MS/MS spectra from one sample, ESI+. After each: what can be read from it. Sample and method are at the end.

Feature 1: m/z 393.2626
69.0706 36 C5H9+
81.0704 32 C6H9+
83.0862 25 C6H11+
93.0703 22 C7H9+
95.0860 52 C7H11+
107.0859 32 C8H11+
109.1016 44 C8H13+
111.0444 34 C6H7O2+
115.0756 22 C6H11O2+
119.0858 33 C9H11+
121.1014 42 C9H13+
123.1170 31 C9H15+
131.0856 22 C10H11+
133.1013 33 C10H13+
135.1170 30 C10H15+
157.1015 22 C12H13+
159.1169 26 C12H15+
393.2612 999 C21H38NaO5+ (precursor)
Result: Likely formula C21H38O5 ([M+Na]+, ion C21H38NaO5+). Confidence 0.73. Retention 10.9 min.

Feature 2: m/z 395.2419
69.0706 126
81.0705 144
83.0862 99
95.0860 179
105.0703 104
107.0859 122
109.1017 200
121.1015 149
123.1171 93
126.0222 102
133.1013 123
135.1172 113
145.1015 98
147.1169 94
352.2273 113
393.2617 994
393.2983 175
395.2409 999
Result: Tentative composition C20H36NaO6+. This ion alone may not settle the call. Retention 11.0 min.

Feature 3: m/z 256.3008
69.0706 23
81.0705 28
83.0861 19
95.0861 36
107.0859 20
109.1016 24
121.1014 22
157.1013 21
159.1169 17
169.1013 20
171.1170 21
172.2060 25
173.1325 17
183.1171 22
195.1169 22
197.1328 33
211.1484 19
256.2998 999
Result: Tentative composition C17H38N+. Retention 11.0 min.

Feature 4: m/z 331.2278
81.0706 173 C6H9+
95.0861 241 C7H11+
107.0860 137 C8H11+
109.1016 172 C8H13+
119.0859 132 C9H11+
121.1015 177 C9H13+
129.0185 499
130.0218 209
133.1013 143 C10H13+
135.1170 122 C10H15+
139.0027 145
147.1170 135 C11H15+
157.0133 206
158.0166 114
271.2058 210 C19H27O+ loss of C2H4O2
289.2162 179 C19H29O2+ loss of C2H2O
299.2007 203 C20H27O2+ loss of CH4O
331.2265 999 C21H31O3+ (precursor)
Result: Ion formula C21H31O3+; adduct and structure open. Confidence 0.94. Retention 11.0 min.

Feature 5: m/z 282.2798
55.0550 215 C4H7+
57.0706 294 C4H9+
69.0706 481 C5H9+
81.0705 348 C6H9+
83.0861 456 C6H11+
89.0603 925
95.0860 466 C7H11+
97.1016 398 C7H13+
107.0859 222 C8H11+
109.1015 389 C8H13+
121.1015 276 C9H13+
123.1170 249 C9H15+
133.0860 521
135.1169 275 C10H15+
149.1325 253 C11H17+
247.2420 242 C18H31+ loss of H2O + NH3
265.2525 210 C18H33O+ loss of NH3
282.2789 999 C18H36NO+ (precursor)
Result: Ion formula C18H36NO+; adduct and structure open. Possibly formed in the source. Confidence 1.00. Retention 11.0 min.

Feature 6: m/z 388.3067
67.0549 203 C5H7+
81.0705 481 C6H9+
83.0861 209 C6H11+
95.0860 566 C7H11+
97.1017 276 C7H13+
109.1015 311 C8H13+
121.1014 347 C9H13+
123.1170 255 C9H15+
125.0963 280 C8H13O+
135.1169 245 C10H15+
203.1277 243 C10H19O4+
217.1434 202 C11H21O4+
243.2105 238 C18H27+
261.2212 421 C18H29O+
289.2161 379 C19H29O2+ loss of C2H13NO3
293.2474 999 C19H33O2+ loss of C2H9NO3
307.2267 431 C19H31O3+ loss of C2H11NO2
339.2528 400 C20H35O4+ loss of CH7NO
Result: Likely formula C21H38O5 ([M+NH4]+, ion C21H42NO5+). A better scan would help confirm this. Confidence 0.88. Retention 11.1 min.

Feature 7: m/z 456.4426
57.0706 60 C4H9+
69.0706 72 C5H9+
81.0705 65 C6H9+
88.0763 109
95.0861 99 C7H11+
97.1017 50 C7H13+
107.0859 55 C8H11+
109.1016 75 C8H13+
121.1016 68 C9H13+
123.1170 47 C9H15+
133.1013 67 C10H13+
185.1537 119 C11H21O2+
213.1850 650 C13H25O2+
214.1885 83
270.2791 497 C17H36NO+
271.2824 81
298.3105 78 C19H40NO+
456.4413 999 C28H58NO3+ (precursor)
Result: Tentative composition C28H58NO3+. Confidence 0.77. Retention 11.1 min.

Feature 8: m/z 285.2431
57.0706 636 C4H9+
69.0706 642 C5H9+
81.0705 705 C6H9+
83.0861 630 C6H11+
85.0654 354 C5H9O+
95.0860 999 C7H11+
97.1017 520 C7H13+
99.0809 647 C6H11O+
109.1016 974 C8H13+
121.1015 406 C9H13+
123.1171 470 C9H15+
133.1013 334 C10H13+
135.1169 389 C10H15+
137.1325 306 C10H17+
186.2218 772
207.2108 377 C15H27+ loss of C2H6O3
217.1953 371 C16H25+ loss of CH8O3
271.2269 876 C16H31O3+ loss of CH2
Result: Likely formula C17H32O3 ([M+H]+, ion C17H33O3+). Confidence 0.88. Retention 11.1 min.
Possible structures for C17H32O3 [M+H]+ (probability): 8% methyl 12-oxohexadecanoate, CCCCC(=O)CCCCCCCCCCC(=O)OC | 3% methyl 11-oxohexadecanoate, CCCCCC(=O)CCCCCCCCCC(=O)OC | 89% something else

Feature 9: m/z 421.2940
57.0706 62 C4H9+
69.0706 61 C5H9+
71.0862 70 C5H11+
81.0706 71 C6H9+
83.0861 50 C6H11+
89.0603 43
95.0861 90 C7H11+
107.0860 73 C8H11+
109.1016 87 C8H13+
119.0859 42 C9H11+
121.1016 57 C9H13+
123.1171 59 C9H15+
133.1014 50 C10H13+
135.1170 45 C10H15+
333.2764 113 C20H38NaO2+ loss of C3H4O3
403.2834 119 C23H40NaO4+ loss of H2O
419.3141 72
421.2929 999 C23H42NaO5+ (precursor)
Result: Likely formula C23H42O5 ([M+Na]+, ion C23H42NaO5+). This ion alone may not settle the call. Confidence 0.77. Retention 11.1 min.

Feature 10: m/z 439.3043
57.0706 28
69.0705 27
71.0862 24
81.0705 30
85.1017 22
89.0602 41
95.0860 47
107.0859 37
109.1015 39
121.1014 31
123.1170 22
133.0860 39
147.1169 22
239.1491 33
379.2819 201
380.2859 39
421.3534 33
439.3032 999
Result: Losses from the precursor: C2H4O2 to 379.2819. Small ions: 147.1169 C11H15+, 123.1170 C9H15+, 121.1014 C9H13+, 109.1015 C8H13+, 107.0859 C8H11+, 95.0860 C7H11+, 89.0602 C4H9O2+, 85.1017 C6H13+, 81.0705 C6H9+, 71.0862 C5H11+, 69.0705 C5H9+, 57.0706 C4H9+. Tentative formulas, best first: C20H43N2O8+ (90% of fragment height). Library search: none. Retention 11.2 min.

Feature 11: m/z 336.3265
57.0706 358 C4H9+
69.0706 148 C5H9+
71.0862 302 C5H11+
81.0705 300 C6H9+
83.0861 223 C6H11+
85.1018 210 C6H13+
89.0602 999
95.0860 326 C7H11+
97.1017 185 C7H13+
109.1016 223 C8H13+
121.1014 146 C9H13+
123.1170 140 C9H15+
133.0860 404
151.0966 871
303.2318 541
319.2838 351
319.3003 182 C22H39O+ loss of NH3
336.3260 288 C22H42NO+ (precursor)
Result: Ion formula C22H42NO+; adduct and structure open. A better scan would help confirm this. Confidence 0.91. Retention 11.2 min.

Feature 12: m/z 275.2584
57.0706 569 C4H9+
71.0862 523 C5H11+
81.0704 89 C6H9+
83.0861 56 C6H11+
85.1017 288 C6H13+
89.0603 999
93.0702 60 C7H9+
95.0861 118 C7H11+
107.0706 709 C4H11O3+
107.0860 139 C8H11+
109.1014 89 C8H13+
121.1016 126 C9H13+
133.1010 84
135.1170 106 C10H15+
147.1167 53
161.1321 65
257.2258 52
273.3257 444
Result: [M+H]+ of C16H34O3; a weak lead is 2-(2-dodecoxyethoxy)ethanol, CCCCCCCCCCCCOCCOCCO or something close to it. Confidence 0.65. Retention 11.2 min.
Possible structures for C16H34O3 [M+H]+ (probability): 65% 2-(2-dodecoxyethoxy)ethanol, CCCCCCCCCCCCOCCOCCO | 35% something else

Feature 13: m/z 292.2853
57.0706 391 C4H9+
67.0549 167 C5H7+
69.0705 163 C5H9+
71.0862 313 C5H11+
81.0705 322 C6H9+
85.1017 184 C6H13+
89.0602 813
93.0704 162 C7H9+
95.0860 400 C7H11+
107.0707 999 C4H11O3+
107.0859 205 C8H11+
109.1015 462 C8H13+
121.1014 282 C9H13+
123.1171 203 C9H15+
135.1169 204 C10H15+
149.1326 159 C11H17+
251.0468 661
275.2581 281 C16H35O3+ loss of NH3
Result: Tentative composition C16H38NO3+. Confidence 0.59. Retention 11.2 min.

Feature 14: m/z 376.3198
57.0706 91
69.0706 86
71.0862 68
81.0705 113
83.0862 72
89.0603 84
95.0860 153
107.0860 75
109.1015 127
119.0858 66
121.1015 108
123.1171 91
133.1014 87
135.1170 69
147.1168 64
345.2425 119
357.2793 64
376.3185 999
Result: Small ions: 147.1168 C11H15+, 135.1170 C10H15+, 133.1014 C10H13+, 123.1171 C9H15+, 121.1015 C9H13+, 119.0858 C9H11+, 109.1015 C8H13+, 107.0860 C8H11+, 95.0860 C7H11+, 89.0603 C4H9O2+, 83.0862 C6H11+, 81.0705 C6H9+, 71.0862 C5H11+, 69.0706 C5H9+, 57.0706 C4H9+. No confident formula. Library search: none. Retention 11.2 min.

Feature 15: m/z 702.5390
57.0707 24
81.0705 30
87.0446 104 C4H7O2+
89.0603 999 C4H9O2+
90.0636 27
95.0861 33
109.1017 33
123.0807 26
130.0866 21
131.0704 38
133.0861 760 C6H13O3+
134.0893 39
175.0967 29
177.1123 226 C8H17O4+
221.1387 53 C10H21O5+
283.1758 33
503.3068 192 C22H47O12+
504.3100 46
Result: Tentative composition C35H76NO12+. Confidence 0.58. Retention 11.3 min.
Possible structures for C35H72O12 [M+NH4]+ (probability): 41% CCCCCCCCCCCCCOCCOCCOCCOCCOCCOCCOCCOCCOCCOCCOCCO | 59% something else

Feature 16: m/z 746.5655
57.0707 34
71.0862 28
81.0705 37
87.0447 116 C4H7O2+
89.0603 999 C4H9O2+
90.0636 37
95.0861 44 C7H11+
109.1016 43 C8H13+
121.1015 30
123.0807 27
131.0706 41 C6H11O3+
133.0861 745 C6H13O3+
134.0894 36
175.0968 27
177.1123 241 C8H17O4+
221.1386 42 C10H21O5+
547.3332 133 C24H51O13+
548.3365 31
Result: Tentative composition C37H80NO13+. Likely class: Organooxygen compounds. Confidence 0.66. Retention 11.3 min.
Possible structures for C37H76O13 [M+NH4]+ (probability): 16% CCCCCCCCCCCCCOCCOCCOCCOCCOCCOCCOCCOCCOCCOCCOCCOCCO | 6% CCCCCCCCCCCC(C)OCCOCCOCCOCCOCCOCCOCCOCCOCCOCCOCCOCCO (in silico) | 78% something else

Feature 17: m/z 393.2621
57.0706 16 C4H9+
69.0706 33 C5H9+
71.0862 18 C5H11+
81.0705 27 C6H9+
83.0863 19 C6H11+
89.0604 17
95.0860 30 C7H11+
97.1016 11 C7H13+
107.0858 18 C8H11+
109.1016 31 C8H13+
117.0550 23 C5H9O3+
119.0857 12 C9H11+
121.1015 24 C9H13+
123.1171 18 C9H15+
133.1013 15 C10H13+
135.1169 16 C10H15+
195.1227 13 C8H19O5+
393.2608 999 C21H38NaO5+ (precursor)
Result: Likely formula C21H38O5 ([M+Na]+, ion C21H38NaO5+). This ion alone may not settle the call. Confidence 0.73. Retention 11.3 min.

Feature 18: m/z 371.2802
73.0475 255
81.0705 321 C6H9+
83.0861 231 C6H11+
89.0603 620
95.0861 401 C7H11+
97.1016 238 C7H13+
109.1015 348 C8H13+
111.0444 384 C6H7O2+
121.1015 344 C9H13+
123.1170 214 C9H15+
133.0861 346
135.1169 249 C10H15+
251.2369 297 C17H31O+
279.2320 305 C18H31O2+ loss of C3H8O3
285.0094 254
289.2164 296 C19H29O2+ loss of C2H10O3
307.2268 992 C19H31O3+ loss of C2H8O2
325.2373 999 C19H33O4+ loss of C2H6O
Result: Likely formula C21H38O5 ([M+H]+, ion C21H39O5+). Confidence 0.77. Retention 11.3 min.

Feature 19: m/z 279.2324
57.0706 87 C4H9+
67.0550 145 C5H7+
69.0706 125 C5H9+
81.0705 267 C6H9+
83.0497 96 C5H7O+
83.0861 106 C6H11+
93.0704 127 C7H9+
95.0860 334 C7H11+
107.0860 127 C8H11+
109.1016 249 C8H13+
111.0444 165 C6H7O2+
121.1014 163 C9H13+
123.1171 140 C9H15+
135.1169 130 C10H15+
149.0234 405
261.2214 121 C18H29O+ loss of H2O
277.2162 101
279.2318 999 C18H31O2+ (precursor)
Result: Ion formula C18H31O2+; adduct and structure open. Confidence 1.00. Retention 11.3 min.

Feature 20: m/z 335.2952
67.0549 421 C5H7+
69.0706 194 C5H9+
81.0705 725 C6H9+
83.0861 193 C6H11+
93.0704 125 C7H9+
95.0860 757 C7H11+
107.0860 133 C8H11+
109.1016 510 C8H13+
121.1015 178 C9H13+
123.1171 315 C9H15+
135.1170 178 C10H15+
137.1325 150 C10H17+
149.1327 123 C11H17+
275.2369 190 C19H31O+ loss of C3H8O
303.2319 832
304.2353 174
317.2837 130 C22H37O+ loss of H2O
335.2942 999 C22H39O2+ (precursor)
Result: Ion formula C22H39O2+; adduct and structure open. Confidence 1.00. Retention 11.3 min.

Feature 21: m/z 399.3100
57.0707 44 C4H9+
67.0550 38 C5H7+
69.0706 37 C5H9+
71.0863 32 C5H11+
81.0705 70 C6H9+
83.0862 42 C6H11+
95.0860 92 C7H11+
107.0860 42 C8H11+
109.1016 101 C8H13+
117.0550 84 C5H9O3+
121.1015 47 C9H13+
123.1171 59 C9H15+
133.1013 35 C10H13+
135.1170 41 C10H15+
255.1228 40
317.2476 62
335.2579 109
399.3084 999 C21H44NaO5+ (precursor)
Result: Likely formula C21H44O5 ([M+Na]+, ion C21H44NaO5+). Likely class: Organooxygen compounds. This ion alone may not settle the call. Confidence 0.87. Retention 11.4 min.

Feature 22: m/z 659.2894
57.0706 114 C4H9+
71.0863 106 C5H11+
81.0706 87 C6H9+
87.0445 68 C4H7O2+
89.0603 999
95.0861 109 C7H11+
97.0654 77 C6H9O+
107.0860 116 C8H11+
109.0652 68 C7H9O+
109.1013 153 C8H13+
121.1014 83 C9H13+
123.1170 84 C9H15+
133.0861 687
177.1123 181
209.0519 94
209.0615 88
459.2798 197
659.2872 735 C33H50NaO8P2+ (precursor)
Result: Tentatively CC(C)(C)c1ccc(OP2(=O)OCC3(CO2)COP(=O)(Oc2ccc(C(C)(C)C)cc2C(C)(C)C)OC3)c(C(C)(C)C)c1 (C33H50O8P2, [M+Na]+). This ion alone may not settle the call. Confidence 0.52. Retention 11.4 min.

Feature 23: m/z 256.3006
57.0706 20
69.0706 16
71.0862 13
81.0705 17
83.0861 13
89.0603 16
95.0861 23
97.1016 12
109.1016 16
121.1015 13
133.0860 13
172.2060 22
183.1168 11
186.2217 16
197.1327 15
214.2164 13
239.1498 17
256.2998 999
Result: Ion formula C17H38N+; adduct and structure open. Retention 11.4 min.

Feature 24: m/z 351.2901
57.0706 89 C4H9+
69.0706 86 C5H9+
81.0705 134 C6H9+
83.0861 76 C6H11+
89.0602 592
95.0860 196 C7H11+
107.0859 70 C8H11+
109.1016 135 C8H13+
121.1014 131 C9H13+
123.1172 72 C9H15+
133.0860 107
135.1169 95 C10H15+
149.1325 67 C11H17+
151.0965 999
233.1535 72
319.2629 184 C21H35O2+ loss of CH4O
335.2947 69
351.2891 138 C22H39O3+ (precursor)
Result: Ion formula C22H39O3+; adduct and structure open. A better scan would help confirm this. Confidence 0.96. Retention 11.4 min.

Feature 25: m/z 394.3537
57.0706 60 C4H9+
69.0705 59 C5H9+
81.0704 64 C6H9+
83.0860 68 C6H11+
89.0603 553
95.0860 74 C7H11+
97.1014 39
107.0707 40 C4H11O3+
107.0861 44 C8H11+
109.1016 95 C8H13+
121.1014 51 C9H13+
123.1169 40 C9H15+
133.0860 316
135.1169 42 C10H15+
151.0965 70 C6H15O4+
177.1127 68
195.1228 999 C8H19O5+
196.1261 80
Result: Likely formula C21H44O5 ([M+NH4]+, ion C21H48NO5+). A better scan would help confirm this. Confidence 0.91. Retention 11.4 min.
Possible structures for C21H44O5 [M+NH4]+ (probability): 12% 2-[2-[2-(2-tridecoxyethoxy)ethoxy]ethoxy]ethanol, CCCCCCCCCCCCCOCCOCCOCCOCCO | 6% 2-[2-[2-(2-tridecan-7-yloxyethoxy)ethoxy]ethoxy]ethanol, CCCCCCC(CCCCCC)OCCOCCOCCOCCO | 4% CCCCCCCCCCCC(C)OCCOCCOCCOCCO (in silico) | 78% something else

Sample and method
Listed for the study as a whole: Synechococcus, environmental samples
Instrument: Q Exactive HF-X
Preparation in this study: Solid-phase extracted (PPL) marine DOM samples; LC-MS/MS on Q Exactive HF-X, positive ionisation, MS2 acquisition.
Study design: Interlaboratory comparison of LC-MS analysis of marine dissolved organic matter and algal extracts. Runs are replicate injections of DOM samples and blanks from one lab in positive mode.
Sample metadata: method: positive mode, MS2, Q Exactive HF-X
Dataset: DOM Interlab-LCMS 2021 - lab 18
